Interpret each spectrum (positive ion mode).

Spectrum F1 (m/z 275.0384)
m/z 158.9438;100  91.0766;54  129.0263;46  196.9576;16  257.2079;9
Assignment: The ion is C16H13Cl2+. A better scan would help confirm this. Some main peaks are unassigned, so the spectrum may be mixed. Elutes at 5.0 min.

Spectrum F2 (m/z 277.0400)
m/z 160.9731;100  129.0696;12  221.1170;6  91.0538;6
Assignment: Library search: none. Formula: undetermined. Elutes at 4.7 min.

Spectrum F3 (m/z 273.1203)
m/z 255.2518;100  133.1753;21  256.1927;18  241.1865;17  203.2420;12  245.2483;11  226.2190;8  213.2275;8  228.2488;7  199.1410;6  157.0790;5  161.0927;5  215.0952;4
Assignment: The ion is C13H18N2NaO3+. This ion alone may not settle the call. Some main peaks are unassigned, so the spectrum may be mixed. Elutes at 2.9 min.

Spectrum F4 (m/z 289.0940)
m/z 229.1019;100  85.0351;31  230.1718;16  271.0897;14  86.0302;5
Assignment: The ion is C13H18KN2O3+. This ion alone may not settle the call. Some main peaks are unassigned, so the spectrum may be mixed. Elutes at 2.8 min.

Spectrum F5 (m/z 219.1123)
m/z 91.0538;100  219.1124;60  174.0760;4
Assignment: C12H15N2O2+; most likely C12H14N2O2 as [M+H]+. No structure assigned. Elutes at 2.5 min.
Peak formulas, by exact mass: 219.1124 = C12H15N2O2+ (precursor); 91.0538 = C7H7+ (loss of C5H8N2O2)

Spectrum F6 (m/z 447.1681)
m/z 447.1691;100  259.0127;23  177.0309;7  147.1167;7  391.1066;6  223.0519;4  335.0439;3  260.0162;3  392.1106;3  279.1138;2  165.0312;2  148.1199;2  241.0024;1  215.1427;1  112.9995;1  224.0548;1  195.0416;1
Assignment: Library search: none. Formula: undetermined. Precursor loses C4H8 to 391.1066. Fragments with one fitting formula: 147.1167 C11H15+. Elutes at 6.7 min.

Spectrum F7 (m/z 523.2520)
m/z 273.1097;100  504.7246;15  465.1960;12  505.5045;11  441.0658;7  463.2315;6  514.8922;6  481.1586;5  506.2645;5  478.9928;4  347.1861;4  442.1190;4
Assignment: Likely Lacosamide, COCC(NC(C)=O)C(=O)NCc1ccccc1 (C13H18N2O3, [2M+Na]+). This ion alone may not settle the call. Elutes at 2.8 min.
Peak formulas, by exact mass: 463.2315 = C24H32N4NaO4+ (loss of C2H4O2)

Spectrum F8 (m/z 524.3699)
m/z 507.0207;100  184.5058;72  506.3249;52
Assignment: The ion is C26H55NO7P+. A better scan would help confirm this. Some main peaks are unassigned, so the spectrum may be mixed. Elutes at 9.0 min.

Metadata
Sample origin: Homo sapiens
Mass spectrometer: LTQ Velos ETD
This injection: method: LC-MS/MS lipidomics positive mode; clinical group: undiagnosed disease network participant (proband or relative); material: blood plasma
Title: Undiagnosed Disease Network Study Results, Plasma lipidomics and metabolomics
